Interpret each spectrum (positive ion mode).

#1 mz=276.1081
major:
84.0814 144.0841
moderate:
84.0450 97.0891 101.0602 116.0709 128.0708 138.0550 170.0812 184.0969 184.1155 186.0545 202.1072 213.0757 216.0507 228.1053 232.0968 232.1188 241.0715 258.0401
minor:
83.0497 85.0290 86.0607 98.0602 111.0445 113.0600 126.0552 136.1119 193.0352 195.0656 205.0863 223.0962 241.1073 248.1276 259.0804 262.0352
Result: By mass alone: 138.0550 C7H8NO2+, 128.0708 C6H10NO2+, 116.0709 C5H10NO2+, 101.0602 C5H9O2+, 84.0814 C5H10N+, 84.0450 C4H6NO+. Eluted at 118 s.

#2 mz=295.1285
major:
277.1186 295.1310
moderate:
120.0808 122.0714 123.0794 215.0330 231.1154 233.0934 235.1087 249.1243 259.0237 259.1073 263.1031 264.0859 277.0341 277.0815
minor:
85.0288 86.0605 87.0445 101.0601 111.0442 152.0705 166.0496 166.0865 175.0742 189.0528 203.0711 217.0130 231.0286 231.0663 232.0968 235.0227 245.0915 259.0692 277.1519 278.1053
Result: C14H19N2O5+; most likely C14H18N2O5 as [M+H]+. No structure assigned. Eluted at 116 s.

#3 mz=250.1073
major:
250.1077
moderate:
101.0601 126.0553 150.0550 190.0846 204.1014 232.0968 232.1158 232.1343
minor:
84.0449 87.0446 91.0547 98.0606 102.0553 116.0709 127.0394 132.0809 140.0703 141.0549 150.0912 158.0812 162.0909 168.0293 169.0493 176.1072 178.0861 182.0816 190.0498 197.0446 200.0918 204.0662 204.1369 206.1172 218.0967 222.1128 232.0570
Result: Composition C13H16NO4+; not identified further. Eluted at 113 s.
Fragment ions: 84.0449 C4H6NO+ | 87.0446 C4H7O2+ | 91.0547 C7H7+ | 98.0606 C5H8NO+ | 101.0601 C5H9O2+ | 102.0553 C4H8NO2+ | 116.0709 C5H10NO2+ | 126.0553 C6H8NO2+ | 127.0394 C6H7O3+ | 132.0809 C9H10N+ | 140.0703 C7H10NO2+ | 141.0549 C7H9O3+ | 150.0550 C8H8NO2+ | 150.0912 C9H12NO+ | 158.0812 C7H12NO3+ loss of C6H4O | 168.0293 C7H6NO4+ loss of C6H10 | 169.0493 C8H9O4+ loss of C5H7N | 176.1072 C11H14NO+ loss of C2H2O3 | 178.0861 C10H12NO2+ loss of C3H4O2 | 182.0816 C9H12NO3+ loss of C4H4O | 190.0498 C10H8NO3+ loss of C3H8O | 200.0918 C9H14NO4+ loss of C4H2 | 204.0662 C11H10NO3+ loss of C2H6O | 222.1128 C12H16NO3+ loss of CO | 232.0968 C13H14NO3+ loss of H2O | 250.1077 C13H16NO4+ (precursor)

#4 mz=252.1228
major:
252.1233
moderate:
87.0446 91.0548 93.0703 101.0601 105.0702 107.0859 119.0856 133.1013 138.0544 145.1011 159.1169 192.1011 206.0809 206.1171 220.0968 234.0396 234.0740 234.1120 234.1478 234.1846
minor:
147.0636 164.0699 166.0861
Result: C13H18NO4+; most likely C13H17NO4 as [M+H]+. No structure assigned. Eluted at 108 s.
Fragment ions: 87.0446 C4H7O2+ | 91.0548 C7H7+ | 93.0703 C7H9+ | 101.0601 C5H9O2+ | 105.0702 C8H9+ | 107.0859 C8H11+ | 119.0856 C9H11+ | 133.1013 C10H13+ | 138.0544 C7H8NO2+ | 145.1011 C11H13+ | 159.1169 C12H15+ loss of CH3NO4 | 166.0861 C9H12NO2+ loss of C4H6O2 | 206.0809 C11H12NO3+ loss of C2H6O | 220.0968 C12H14NO3+ loss of CH4O | 252.1233 C13H18NO4+ (precursor)

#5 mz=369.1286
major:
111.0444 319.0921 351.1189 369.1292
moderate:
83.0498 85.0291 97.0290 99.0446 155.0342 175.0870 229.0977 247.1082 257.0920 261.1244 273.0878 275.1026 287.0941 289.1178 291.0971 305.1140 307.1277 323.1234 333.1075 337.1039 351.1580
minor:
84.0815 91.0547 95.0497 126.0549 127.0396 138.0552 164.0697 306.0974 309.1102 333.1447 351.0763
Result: C16H21N2O8+; most likely C16H20N2O8 as [M+H]+. No structure assigned. Eluted at 109 s.
Fragment ions: 83.0498 C5H7O+ | 84.0815 C5H10N+ | 85.0291 C4H5O2+ | 91.0547 C7H7+ | 95.0497 C6H7O+ | 97.0290 C5H5O2+ | 99.0446 C5H7O2+ | 111.0444 C6H7O2+ | 126.0549 C6H8NO2+ | 127.0396 C6H7O3+ | 138.0552 C7H8NO2+ | 155.0342 C7H7O4+ | 175.0870 C10H11N2O+ | 229.0977 C13H13N2O2+ | 247.1082 C13H15N2O3+ | 257.0920 C14H13N2O3+ | 261.1244 C14H17N2O3+ | 273.0878 C14H13N2O4+ loss of C2H8O4 | 275.1026 C14H15N2O4+ loss of C2H6O4 | 305.1140 C15H17N2O5+ loss of CH2O2 + H2O | 306.0974 C15H16NO6+ loss of CH5NO2 | 337.1039 C15H17N2O7+ loss of CH4O | 351.1189 C16H19N2O7+ loss of H2O | 369.1292 C16H21N2O8+ (precursor)

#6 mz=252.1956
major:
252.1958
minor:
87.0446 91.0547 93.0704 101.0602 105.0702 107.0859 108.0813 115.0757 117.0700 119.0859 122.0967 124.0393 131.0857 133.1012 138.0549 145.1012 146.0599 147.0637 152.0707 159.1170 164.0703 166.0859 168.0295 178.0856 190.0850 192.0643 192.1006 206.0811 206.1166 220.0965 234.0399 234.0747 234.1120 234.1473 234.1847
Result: Composition C15H26NO2+; not identified further. Eluted at 117 s.

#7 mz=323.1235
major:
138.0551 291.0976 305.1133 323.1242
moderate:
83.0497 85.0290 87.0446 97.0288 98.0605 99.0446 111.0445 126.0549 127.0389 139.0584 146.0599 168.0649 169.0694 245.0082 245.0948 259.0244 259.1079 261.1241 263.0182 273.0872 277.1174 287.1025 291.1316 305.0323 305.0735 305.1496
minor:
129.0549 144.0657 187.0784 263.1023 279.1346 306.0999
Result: C15H19N2O6+; most likely C15H18N2O6 as [M+H]+. No structure assigned. Eluted at 110 s.
Fragment ions: 83.0497 C5H7O+ | 85.0290 C4H5O2+ | 87.0446 C4H7O2+ | 97.0288 C5H5O2+ | 98.0605 C5H8NO+ | 99.0446 C5H7O2+ | 111.0445 C6H7O2+ | 126.0549 C6H8NO2+ | 127.0389 C6H7O3+ | 129.0549 C6H9O3+ | 138.0551 C7H8NO2+ | 144.0657 C6H10NO3+ | 146.0599 C9H8NO+ | 259.1079 C14H15N2O3+ loss of CH2O2 + H2O | 261.1241 C14H17N2O3+ loss of CH2O3 | 273.0872 C14H13N2O4+ loss of CH6O2 | 279.1346 C14H19N2O4+ loss of CO2 | 291.0976 C14H15N2O5+ loss of CH4O | 305.1133 C15H17N2O5+ loss of H2O | 323.1242 C15H19N2O6+ (precursor)

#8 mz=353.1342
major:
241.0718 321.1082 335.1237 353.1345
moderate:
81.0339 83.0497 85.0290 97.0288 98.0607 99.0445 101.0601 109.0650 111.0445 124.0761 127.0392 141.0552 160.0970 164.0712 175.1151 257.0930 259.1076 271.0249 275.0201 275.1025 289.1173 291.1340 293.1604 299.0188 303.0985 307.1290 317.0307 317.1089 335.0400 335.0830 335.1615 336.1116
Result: Composition C16H21N2O7+; not identified further. Eluted at 107 s.
Fragment ions: 81.0339 C5H5O+ | 83.0497 C5H7O+ | 85.0290 C4H5O2+ | 97.0288 C5H5O2+ | 98.0607 C5H8NO+ | 99.0445 C5H7O2+ | 101.0601 C5H9O2+ | 109.0650 C7H9O+ | 111.0445 C6H7O2+ | 124.0761 C7H10NO+ | 127.0392 C6H7O3+ | 141.0552 C7H9O3+ | 160.0970 C7H14NO3+ | 164.0712 C9H10NO2+ | 241.0718 C11H13O6+ | 257.0930 C14H13N2O3+ loss of C2H8O4 | 259.1076 C14H15N2O3+ loss of C2H6O4 | 289.1173 C12H19NO7+• | 291.1340 C15H19N2O4+ loss of CH2O3 | 303.0985 C15H15N2O5+ loss of CH6O2 | 307.1290 C15H19N2O5+ loss of CH2O2 | 321.1082 C15H17N2O6+ loss of CH4O | 353.1345 C16H21N2O7+ (precursor)

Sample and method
Source given for the study: environmental samples
Acquired on: Q Exactive
Preparation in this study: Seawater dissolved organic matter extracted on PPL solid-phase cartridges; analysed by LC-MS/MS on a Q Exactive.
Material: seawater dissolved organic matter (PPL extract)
Extract: PPL solid phase extraction
Setting: coastal survey (MBHUI)
Study: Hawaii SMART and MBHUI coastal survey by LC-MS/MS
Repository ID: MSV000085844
